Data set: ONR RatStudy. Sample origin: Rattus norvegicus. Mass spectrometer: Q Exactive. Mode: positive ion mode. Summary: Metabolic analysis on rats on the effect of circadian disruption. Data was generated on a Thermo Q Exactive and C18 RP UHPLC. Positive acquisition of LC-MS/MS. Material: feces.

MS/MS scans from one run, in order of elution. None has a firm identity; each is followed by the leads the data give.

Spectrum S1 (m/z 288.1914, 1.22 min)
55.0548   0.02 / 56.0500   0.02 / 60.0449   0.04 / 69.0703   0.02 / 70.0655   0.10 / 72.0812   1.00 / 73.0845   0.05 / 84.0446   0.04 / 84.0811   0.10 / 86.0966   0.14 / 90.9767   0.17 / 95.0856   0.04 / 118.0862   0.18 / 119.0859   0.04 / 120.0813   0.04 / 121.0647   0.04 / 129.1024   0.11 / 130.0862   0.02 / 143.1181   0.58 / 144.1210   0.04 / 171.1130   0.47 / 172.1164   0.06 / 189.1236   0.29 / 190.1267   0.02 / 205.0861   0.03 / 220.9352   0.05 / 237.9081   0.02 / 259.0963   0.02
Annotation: Tentatively Val-Ala-Val, CC(NC(=O)C(N)C(C)C)C(=O)NC(C(=O)O)C(C)C or a related isomer (C13H25N3O4, [M+H]+). Class: Polypeptides.
Peak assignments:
70.0655: C4H8N+
72.0812: C4H10N+
84.0811: C5H10N+
86.0966: C5H12N+
95.0856: C7H11+
118.0862: C5H12NO2+
119.0859: C9H11+
121.0647: C8H9O+
129.1024: C6H13N2O+
143.1181: C7H15N2O+
171.1130: C8H15N2O2+
189.1236: C8H17N2O3+ loss of C5H9NO
Ranked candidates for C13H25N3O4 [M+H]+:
Val-Ala-Val, CC(NC(=O)C(N)C(C)C)C(=O)NC(C(=O)O)C(C)C (0.51)
not listed (0.49)

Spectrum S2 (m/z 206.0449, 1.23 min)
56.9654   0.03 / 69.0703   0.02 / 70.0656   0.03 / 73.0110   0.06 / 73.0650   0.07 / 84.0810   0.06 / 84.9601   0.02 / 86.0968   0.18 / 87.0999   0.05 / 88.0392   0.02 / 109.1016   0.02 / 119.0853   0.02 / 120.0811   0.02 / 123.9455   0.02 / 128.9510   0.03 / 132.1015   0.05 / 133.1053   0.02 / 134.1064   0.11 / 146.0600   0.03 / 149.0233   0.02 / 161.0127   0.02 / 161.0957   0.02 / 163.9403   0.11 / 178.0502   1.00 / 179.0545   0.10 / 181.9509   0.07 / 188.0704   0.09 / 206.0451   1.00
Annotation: Composition C10H8NO4+; not identified further. A better scan would help confirm this.
Peak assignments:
178.0502: C9H8NO3+ loss of CO
206.0451: C10H8NO4+ (precursor)
Ranked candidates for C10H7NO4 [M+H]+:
xanthurenic acid, O=C(O)c1cc(O)c2cccc(O)c2n1 (0.24)
4,8-dioxo-1,5-dihydroquinoline-2-carboxylic acid, O=C(O)c1cc(=O)c2c([nH]1)C(=O)C=CC2 (0.04)
not listed (0.72)

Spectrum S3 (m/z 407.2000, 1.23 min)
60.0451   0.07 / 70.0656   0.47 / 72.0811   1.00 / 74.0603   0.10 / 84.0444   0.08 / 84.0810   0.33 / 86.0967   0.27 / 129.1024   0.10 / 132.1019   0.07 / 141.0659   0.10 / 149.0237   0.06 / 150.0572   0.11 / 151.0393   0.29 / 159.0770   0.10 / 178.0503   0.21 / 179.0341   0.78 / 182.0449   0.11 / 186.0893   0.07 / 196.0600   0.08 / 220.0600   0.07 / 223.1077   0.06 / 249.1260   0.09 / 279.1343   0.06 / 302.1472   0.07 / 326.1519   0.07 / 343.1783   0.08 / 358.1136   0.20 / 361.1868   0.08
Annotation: Tentative formulas, best first: C21H31N2O4S+ (88% of fragment height). Low-mass fragments fit 141.0659 C6H9N2O2+, 86.0967 C5H12N+, 84.0810 C5H10N+, 84.0444 C4H6NO+, 74.0603 C3H8NO+, 72.0811 C4H10N+, 70.0656 C4H8N+, 60.0451 C2H6NO+. Possible markers: 86.0967 (leucine or isoleucine immonium), 84.0810 (lysine or pipecolate immonium), 70.0656 (proline immonium).

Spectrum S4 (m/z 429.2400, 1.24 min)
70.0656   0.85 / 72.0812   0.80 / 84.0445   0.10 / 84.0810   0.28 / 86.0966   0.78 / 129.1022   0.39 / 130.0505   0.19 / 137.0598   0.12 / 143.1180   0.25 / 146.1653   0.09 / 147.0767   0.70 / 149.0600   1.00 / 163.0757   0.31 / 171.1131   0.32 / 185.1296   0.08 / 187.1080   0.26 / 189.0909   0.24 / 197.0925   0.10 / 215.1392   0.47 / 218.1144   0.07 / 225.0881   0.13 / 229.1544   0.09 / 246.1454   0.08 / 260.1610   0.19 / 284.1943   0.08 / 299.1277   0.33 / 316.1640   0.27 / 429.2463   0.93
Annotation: Tentative formulas, best first: C24H33N2O5+ (96% of fragment height). Low-mass fragments fit 146.1653 C7H20N3+, 130.0505 C5H8NO3+, 86.0966 C5H12N+, 84.0810 C5H10N+, 84.0445 C4H6NO+, 72.0812 C4H10N+, 70.0656 C4H8N+. Possible markers: 86.0966 (leucine or isoleucine immonium), 84.0810 (lysine or pipecolate immonium), 70.0656 (proline immonium).

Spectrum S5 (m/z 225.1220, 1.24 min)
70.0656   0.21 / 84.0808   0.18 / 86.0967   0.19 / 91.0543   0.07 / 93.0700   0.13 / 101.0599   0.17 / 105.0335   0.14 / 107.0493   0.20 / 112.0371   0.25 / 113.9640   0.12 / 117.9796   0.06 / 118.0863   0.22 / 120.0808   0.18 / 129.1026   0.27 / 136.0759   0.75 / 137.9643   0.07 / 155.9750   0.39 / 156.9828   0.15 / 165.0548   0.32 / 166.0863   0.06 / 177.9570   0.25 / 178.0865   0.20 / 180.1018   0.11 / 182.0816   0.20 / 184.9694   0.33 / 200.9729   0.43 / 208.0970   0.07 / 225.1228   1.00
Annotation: Tentative composition C11H17N2O3+. A better scan would help confirm this.
Peak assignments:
70.0656: C4H8N+
84.0808: C5H10N+
86.0967: C5H12N+
91.0543: C7H7+
93.0700: C7H9+
101.0599: C5H9O2+
105.0335: C7H5O+
107.0493: C7H7O+
118.0863: C5H12NO2+
120.0808: C8H10N+
129.1026: C6H13N2O+ loss of C5H4O2
136.0759: C8H10NO+ loss of C3H7NO2
165.0548: C9H9O3+ loss of C2H8N2
166.0863: C9H12NO2+ loss of C2H5NO
178.0865: C10H12NO2+ loss of CH5NO
180.1018: C10H14NO2+ loss of CH3NO
182.0816: C9H12NO3+ loss of C2H5N
208.0970: C11H14NO3+ loss of NH3
225.1228: C11H17N2O3+ (precursor)
Ranked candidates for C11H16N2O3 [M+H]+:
2-amino-6-(2-formylpyrrol-1-yl)hexanoic acid, NC(CCCCn1cccc1C=O)C(=O)O (0.14)
O=CNC(CCCCn1cccc1)C(=O)O (in silico) (0.03)
not listed (0.83)

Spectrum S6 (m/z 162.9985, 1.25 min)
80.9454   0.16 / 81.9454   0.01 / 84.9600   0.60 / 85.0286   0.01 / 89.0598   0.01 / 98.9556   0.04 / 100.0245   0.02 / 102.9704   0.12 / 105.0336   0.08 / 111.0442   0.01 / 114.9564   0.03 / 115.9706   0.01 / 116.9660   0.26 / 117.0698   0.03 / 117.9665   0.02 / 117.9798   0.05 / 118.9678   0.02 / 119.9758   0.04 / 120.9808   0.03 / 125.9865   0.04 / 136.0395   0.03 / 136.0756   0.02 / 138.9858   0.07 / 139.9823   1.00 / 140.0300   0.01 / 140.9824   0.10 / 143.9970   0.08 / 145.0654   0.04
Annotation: Likely inorganic or metal-containing ion. A better scan would help confirm this.

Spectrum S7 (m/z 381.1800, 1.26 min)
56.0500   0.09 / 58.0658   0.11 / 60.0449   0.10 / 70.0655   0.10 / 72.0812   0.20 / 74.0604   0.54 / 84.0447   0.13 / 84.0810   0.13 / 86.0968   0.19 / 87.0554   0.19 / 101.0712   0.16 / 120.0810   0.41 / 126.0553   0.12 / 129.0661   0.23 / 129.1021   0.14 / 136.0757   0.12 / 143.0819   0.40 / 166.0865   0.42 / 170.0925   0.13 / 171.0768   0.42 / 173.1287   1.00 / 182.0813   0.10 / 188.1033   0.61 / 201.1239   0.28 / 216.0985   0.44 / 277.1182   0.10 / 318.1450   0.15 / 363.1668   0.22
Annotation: [M+H]+ of C17H24N4O6; probably Asn-Thr-Phe, CC(O)C(NC(=O)C(N)CC(N)=O)C(=O)NC(Cc1ccccc1)C(=O)O or a near isomer.
Peak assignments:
56.0500: C3H6N+
58.0658: C3H8N+
60.0449: C2H6NO+
70.0655: C4H8N+
72.0812: C4H10N+
74.0604: C3H8NO+
84.0447: C4H6NO+
84.0810: C5H10N+
86.0968: C5H12N+
87.0554: C3H7N2O+
101.0712: C4H9N2O+
120.0810: C8H10N+
126.0553: C6H8NO2+
129.0661: C5H9N2O2+
129.1021: C6H13N2O+
136.0757: C8H10NO+
143.0819: C6H11N2O2+
166.0865: C9H12NO2+
170.0925: C7H12N3O2+
171.0768: C7H11N2O3+
173.1287: C8H17N2O2+
182.0813: C9H12NO3+
188.1033: C7H14N3O3+
201.1239: C9H17N2O3+
216.0985: C8H14N3O4+
277.1182: C14H17N2O4+
318.1450: C16H20N3O4+ loss of CH5NO2
363.1668: C17H23N4O5+ loss of H2O
Ranked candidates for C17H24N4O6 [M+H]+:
Asn-Thr-Phe, CC(O)C(NC(=O)C(N)CC(N)=O)C(=O)NC(Cc1ccccc1)C(=O)O (0.72)
not listed (0.28)

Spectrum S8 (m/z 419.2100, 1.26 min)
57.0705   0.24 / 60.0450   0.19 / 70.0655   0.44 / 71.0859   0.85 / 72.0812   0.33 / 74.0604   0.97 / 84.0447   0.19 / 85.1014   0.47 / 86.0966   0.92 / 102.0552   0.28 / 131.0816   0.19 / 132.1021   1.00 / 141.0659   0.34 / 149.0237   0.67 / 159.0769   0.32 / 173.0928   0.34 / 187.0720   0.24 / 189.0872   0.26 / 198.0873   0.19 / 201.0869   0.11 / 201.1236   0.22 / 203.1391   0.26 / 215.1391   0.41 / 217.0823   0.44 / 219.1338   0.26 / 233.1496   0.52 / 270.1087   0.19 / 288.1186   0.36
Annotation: Low-mass fragments fit 141.0659 C6H9N2O2+, 131.0816 C5H11N2O2+, 102.0552 C4H8NO2+, 86.0966 C5H12N+, 85.1014 C6H13+, 84.0447 C4H6NO+, 74.0604 C3H8NO+, 72.0812 C4H10N+, 71.0859 C5H11+, 70.0655 C4H8N+, 60.0450 C2H6NO+, 57.0705 C4H9+. Possible markers: 86.0966 (leucine or isoleucine immonium), 84.0447 (glutamate or glutamine fragment), 70.0655 (proline immonium).

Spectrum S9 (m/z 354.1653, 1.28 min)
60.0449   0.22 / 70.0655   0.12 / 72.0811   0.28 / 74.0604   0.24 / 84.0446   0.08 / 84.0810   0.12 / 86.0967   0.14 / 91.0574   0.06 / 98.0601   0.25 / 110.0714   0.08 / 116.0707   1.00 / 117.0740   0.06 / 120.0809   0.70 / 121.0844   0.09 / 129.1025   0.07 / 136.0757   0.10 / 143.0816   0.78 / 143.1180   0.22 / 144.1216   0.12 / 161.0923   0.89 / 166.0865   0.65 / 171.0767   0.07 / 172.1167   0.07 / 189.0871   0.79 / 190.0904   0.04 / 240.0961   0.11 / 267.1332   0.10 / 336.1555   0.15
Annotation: [M+H]+ of C16H23N3O6; probably Ser-Thr-Phe, CC(O)C(NC(=O)C(N)CO)C(=O)NC(Cc1ccccc1)C(=O)O or a near isomer. Class: Polypeptides.
Peak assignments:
60.0449: C2H6NO+
70.0655: C4H8N+
72.0811: C4H10N+
74.0604: C3H8NO+
84.0446: C4H6NO+
84.0810: C5H10N+
86.0967: C5H12N+
98.0601: C5H8NO+
110.0714: C5H8N3+
116.0707: C5H10NO2+
120.0809: C8H10N+
129.1025: C6H13N2O+
136.0757: C8H10NO+
143.0816: C6H11N2O2+
143.1180: C7H15N2O+
161.0923: C6H13N2O3+
166.0865: C9H12NO2+
171.0767: C7H11N2O3+
189.0871: C7H13N2O4+
267.1332: C13H19N2O4+ loss of C3H5NO2
336.1555: C16H22N3O5+ loss of H2O
Ranked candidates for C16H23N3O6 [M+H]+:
Ser-Thr-Phe, CC(O)C(NC(=O)C(N)CO)C(=O)NC(Cc1ccccc1)C(=O)O (0.73)
not listed (0.27)

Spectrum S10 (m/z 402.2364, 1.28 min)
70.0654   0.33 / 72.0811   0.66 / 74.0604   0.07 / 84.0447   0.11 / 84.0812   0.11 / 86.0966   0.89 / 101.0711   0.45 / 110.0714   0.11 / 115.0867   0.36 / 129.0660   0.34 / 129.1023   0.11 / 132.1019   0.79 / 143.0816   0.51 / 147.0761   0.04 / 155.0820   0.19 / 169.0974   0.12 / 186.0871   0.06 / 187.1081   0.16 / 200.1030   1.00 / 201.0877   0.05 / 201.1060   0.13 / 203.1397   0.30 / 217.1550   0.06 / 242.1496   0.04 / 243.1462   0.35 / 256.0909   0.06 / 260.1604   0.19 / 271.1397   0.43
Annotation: Tentative formulas, best first: C22H32N3O4+ (91% of fragment height); C17H32N5O6+ (97% of fragment height). Low-mass fragments fit 143.0816 C6H11N2O2+, 129.0660 C5H9N2O2+, 115.0867 C5H11N2O+, 101.0711 C4H9N2O+, 86.0966 C5H12N+, 84.0812 C5H10N+, 84.0447 C4H6NO+, 74.0604 C3H8NO+, 72.0811 C4H10N+, 70.0654 C4H8N+. Possible markers: 86.0966 (leucine or isoleucine immonium), 70.0654 (proline immonium).

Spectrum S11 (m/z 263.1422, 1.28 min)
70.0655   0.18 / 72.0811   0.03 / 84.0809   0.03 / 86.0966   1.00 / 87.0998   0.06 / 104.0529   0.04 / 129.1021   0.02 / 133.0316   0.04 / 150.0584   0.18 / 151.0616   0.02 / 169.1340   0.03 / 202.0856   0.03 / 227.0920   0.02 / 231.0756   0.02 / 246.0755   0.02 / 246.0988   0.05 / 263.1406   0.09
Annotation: [M+H]+ of C11H22N2O3S; probably Leu-met, CSCCC(NC(=O)C(N)CC(C)C)C(=O)O or a near isomer.
Peak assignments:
70.0655: C4H8N+
86.0966: C5H12N+
104.0529: C4H10NS+
150.0584: C5H12NO2S+
263.1406: C11H23N2O3S+ (precursor)
Ranked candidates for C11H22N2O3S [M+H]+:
Leu-met, CSCCC(NC(=O)C(N)CC(C)C)C(=O)O (0.19)
H-Ile-Met-OH, CCC(C)C(N)C(=O)NC(CCSC)C(=O)O (0.10)
not listed (0.71)

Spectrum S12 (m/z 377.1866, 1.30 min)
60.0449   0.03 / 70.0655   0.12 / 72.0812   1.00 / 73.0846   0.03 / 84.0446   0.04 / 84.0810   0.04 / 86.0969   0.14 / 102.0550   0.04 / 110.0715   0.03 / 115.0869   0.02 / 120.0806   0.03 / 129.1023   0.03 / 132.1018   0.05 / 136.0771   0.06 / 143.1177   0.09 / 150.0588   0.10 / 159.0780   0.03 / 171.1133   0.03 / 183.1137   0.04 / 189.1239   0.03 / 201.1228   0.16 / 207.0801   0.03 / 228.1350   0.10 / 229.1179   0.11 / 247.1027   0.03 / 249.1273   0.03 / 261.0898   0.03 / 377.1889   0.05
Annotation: Ion C15H29N4O5S+, likely [M+H]+ of C15H28N4O5S; structure open.
Peak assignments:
70.0655: C4H8N+
72.0812: C4H10N+
84.0810: C5H10N+
86.0969: C5H12N+
132.1018: C6H14NO2+
143.1177: C7H15N2O+
150.0588: C5H12NO2S+
201.1228: C9H17N2O3+
228.1350: C10H18N3O3+
229.1179: C10H17N2O4+
377.1889: C15H29N4O5S+ (precursor)

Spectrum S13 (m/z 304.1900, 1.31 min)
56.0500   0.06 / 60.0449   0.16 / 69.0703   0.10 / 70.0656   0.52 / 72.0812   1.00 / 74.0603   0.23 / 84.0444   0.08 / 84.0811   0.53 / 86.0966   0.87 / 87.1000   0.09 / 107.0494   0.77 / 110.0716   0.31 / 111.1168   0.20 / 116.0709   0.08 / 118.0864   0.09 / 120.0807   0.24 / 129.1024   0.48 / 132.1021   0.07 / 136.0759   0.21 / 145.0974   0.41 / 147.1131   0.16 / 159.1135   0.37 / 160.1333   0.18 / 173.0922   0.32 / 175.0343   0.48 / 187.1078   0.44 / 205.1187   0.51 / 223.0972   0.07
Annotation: Tentative composition C18H26NO3+. A better scan would help confirm this.
Peak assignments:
56.0500: C3H6N+
60.0449: C2H6NO+
69.0703: C5H9+
70.0656: C4H8N+
72.0812: C4H10N+
74.0603: C3H8NO+
84.0444: C4H6NO+
84.0811: C5H10N+
86.0966: C5H12N+
107.0494: C7H7O+
111.1168: C8H15+
116.0709: C5H10NO2+
118.0864: C5H12NO2+
120.0807: C8H10N+
132.1021: C6H14NO2+
136.0759: C8H10NO+
160.1333: C8H18NO2+

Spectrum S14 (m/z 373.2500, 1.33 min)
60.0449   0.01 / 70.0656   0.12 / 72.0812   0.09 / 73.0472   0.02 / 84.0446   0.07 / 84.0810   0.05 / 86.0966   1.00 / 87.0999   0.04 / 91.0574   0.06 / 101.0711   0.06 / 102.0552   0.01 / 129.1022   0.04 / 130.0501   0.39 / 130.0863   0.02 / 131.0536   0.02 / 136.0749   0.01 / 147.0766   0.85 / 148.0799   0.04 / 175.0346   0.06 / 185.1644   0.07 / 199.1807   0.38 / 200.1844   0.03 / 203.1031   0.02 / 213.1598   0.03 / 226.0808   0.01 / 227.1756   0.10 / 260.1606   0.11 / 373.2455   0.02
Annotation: Tentative formulas, best first: C22H33N2O3+ (80% of fragment height). Low-mass fragments fit 147.0766 C5H11N2O3+, 130.0501 C5H8NO3+, 101.0711 C4H9N2O+, 86.0966 C5H12N+, 84.0446 C4H6NO+, 72.0812 C4H10N+, 70.0656 C4H8N+. Possible markers: 86.0966 (leucine or isoleucine immonium).

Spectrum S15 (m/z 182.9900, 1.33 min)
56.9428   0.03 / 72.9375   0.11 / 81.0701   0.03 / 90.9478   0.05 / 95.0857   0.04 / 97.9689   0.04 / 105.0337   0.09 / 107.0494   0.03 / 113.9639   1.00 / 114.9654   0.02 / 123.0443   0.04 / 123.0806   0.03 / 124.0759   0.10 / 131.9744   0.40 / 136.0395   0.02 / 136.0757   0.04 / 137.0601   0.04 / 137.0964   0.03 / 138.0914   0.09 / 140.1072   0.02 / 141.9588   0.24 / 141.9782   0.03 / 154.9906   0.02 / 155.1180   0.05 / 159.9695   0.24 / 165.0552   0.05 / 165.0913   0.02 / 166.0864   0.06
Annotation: Likely inorganic or metal-containing ion.

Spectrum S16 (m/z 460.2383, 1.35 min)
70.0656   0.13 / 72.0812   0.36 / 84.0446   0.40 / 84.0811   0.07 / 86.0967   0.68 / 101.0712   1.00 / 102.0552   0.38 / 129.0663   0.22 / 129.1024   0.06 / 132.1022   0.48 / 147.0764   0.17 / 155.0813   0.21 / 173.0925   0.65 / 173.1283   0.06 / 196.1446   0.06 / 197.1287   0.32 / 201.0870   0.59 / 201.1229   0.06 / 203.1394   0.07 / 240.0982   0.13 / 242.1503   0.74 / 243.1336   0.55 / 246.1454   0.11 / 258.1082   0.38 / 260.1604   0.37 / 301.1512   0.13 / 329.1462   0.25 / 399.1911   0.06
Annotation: Ion C19H34N5O8+, likely [M+H]+ of C19H33N5O8; structure open. A better scan would help confirm this.
Peak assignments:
70.0656: C4H8N+
72.0812: C4H10N+
84.0446: C4H6NO+
84.0811: C5H10N+
86.0967: C5H12N+
101.0712: C4H9N2O+
102.0552: C4H8NO2+
129.0663: C5H9N2O2+
129.1024: C6H13N2O+
132.1022: C6H14NO2+
147.0764: C5H11N2O3+
155.0813: C7H11N2O2+
173.0925: C7H13N2O3+
173.1283: C8H17N2O2+
196.1446: C10H18N3O+
197.1287: C10H17N2O2+
201.0870: C8H13N2O4+
201.1229: C9H17N2O3+
203.1394: C9H19N2O3+
240.0982: C10H14N3O4+
242.1503: C11H20N3O3+
243.1336: C11H19N2O4+
246.1454: C10H20N3O4+
258.1082: C10H16N3O5+
260.1604: C11H22N3O4+
301.1512: C12H21N4O5+
329.1462: C13H21N4O6+

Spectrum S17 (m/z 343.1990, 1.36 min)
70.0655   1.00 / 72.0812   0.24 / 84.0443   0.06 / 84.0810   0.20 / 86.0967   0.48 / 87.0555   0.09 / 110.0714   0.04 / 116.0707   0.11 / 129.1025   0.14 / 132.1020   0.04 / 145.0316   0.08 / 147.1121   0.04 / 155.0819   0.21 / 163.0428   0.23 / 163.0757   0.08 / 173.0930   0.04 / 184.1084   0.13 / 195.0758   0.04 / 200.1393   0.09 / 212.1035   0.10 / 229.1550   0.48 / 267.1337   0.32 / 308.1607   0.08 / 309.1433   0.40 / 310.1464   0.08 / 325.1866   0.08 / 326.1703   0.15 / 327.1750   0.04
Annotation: Tentatively Asn-Pro-Ile, CCC(C)C(NC(=O)C1CCCN1C(=O)C(N)CC(N)=O)C(=O)O or a related isomer (C15H26N4O5, [M+H]+).
Peak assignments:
70.0655: C4H8N+
72.0812: C4H10N+
84.0443: C4H6NO+
84.0810: C5H10N+
86.0967: C5H12N+
87.0555: C3H7N2O+
116.0707: C5H10NO2+
129.1025: C6H13N2O+
155.0819: C7H11N2O2+
163.0757: C10H11O2+
173.0930: C7H13N2O3+
184.1084: C8H14N3O2+
195.0758: C9H11N2O3+
200.1393: C9H18N3O2+
212.1035: C9H14N3O3+
229.1550: C11H21N2O3+
267.1337: C13H19N2O4+ loss of C2H8N2O
308.1607: C15H22N3O4+ loss of H2O + NH3
325.1866: C15H25N4O4+ loss of H2O
326.1703: C15H24N3O5+ loss of NH3
Ranked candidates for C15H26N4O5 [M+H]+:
Asn-Pro-Ile, CCC(C)C(NC(=O)C1CCCN1C(=O)C(N)CC(N)=O)C(=O)O (0.14)
Asn-Pro-Leu, CC(C)CC(NC(=O)C1CCCN1C(=O)C(N)CC(N)=O)C(=O)O (0.08)
not listed (0.78)

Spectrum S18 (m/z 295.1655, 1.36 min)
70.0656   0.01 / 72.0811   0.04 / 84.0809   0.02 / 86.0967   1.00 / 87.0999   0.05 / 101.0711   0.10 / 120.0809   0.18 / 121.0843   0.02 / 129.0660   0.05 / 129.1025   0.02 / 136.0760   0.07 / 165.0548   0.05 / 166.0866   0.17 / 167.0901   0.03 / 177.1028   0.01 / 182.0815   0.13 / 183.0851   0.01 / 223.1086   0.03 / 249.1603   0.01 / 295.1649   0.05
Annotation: Tentatively H-Leu-Tyr-OH, CC(C)CC(N)C(=O)NC(Cc1ccc(O)cc1)C(=O)O or a related isomer (C15H22N2O4, [M+H]+). Class: Carboxylic acids and derivatives.
Peak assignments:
72.0811: C4H10N+
86.0967: C5H12N+
101.0711: C4H9N2O+
120.0809: C8H10N+
129.0660: C5H9N2O2+
136.0760: C8H10NO+
165.0548: C9H9O3+
166.0866: C9H12NO2+
182.0815: C9H12NO3+
295.1649: C15H23N2O4+ (precursor)
Ranked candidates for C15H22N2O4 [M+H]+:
H-Leu-Tyr-OH, CC(C)CC(N)C(=O)NC(Cc1ccc(O)cc1)C(=O)O (0.62)
Ile-Tyr, CCC(C)C(N)C(=O)NC(Cc1ccc(O)cc1)C(=O)O (0.11)
not listed (0.27)

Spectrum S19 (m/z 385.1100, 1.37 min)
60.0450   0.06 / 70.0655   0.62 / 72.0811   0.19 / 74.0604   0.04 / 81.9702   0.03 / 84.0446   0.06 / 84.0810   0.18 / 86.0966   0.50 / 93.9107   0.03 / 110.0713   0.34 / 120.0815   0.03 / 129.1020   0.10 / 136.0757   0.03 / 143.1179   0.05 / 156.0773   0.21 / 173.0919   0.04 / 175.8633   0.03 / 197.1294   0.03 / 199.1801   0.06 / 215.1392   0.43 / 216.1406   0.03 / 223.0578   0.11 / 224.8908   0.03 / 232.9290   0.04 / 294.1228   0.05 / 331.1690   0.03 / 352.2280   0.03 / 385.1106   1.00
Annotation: Precursor loses C6H10O5 to 223.0578. Low-mass fragments fit 173.0919 C7H13N2O3+, 120.0815 C8H10N+, 86.0966 C5H12N+, 84.0810 C5H10N+, 84.0446 C4H6NO+, 74.0604 C3H8NO+, 72.0811 C4H10N+, 70.0655 C4H8N+, 60.0450 C2H6NO+. Possible markers: 86.0966 (leucine or isoleucine immonium), 84.0810 (lysine or pipecolate immonium), 70.0655 (proline immonium).
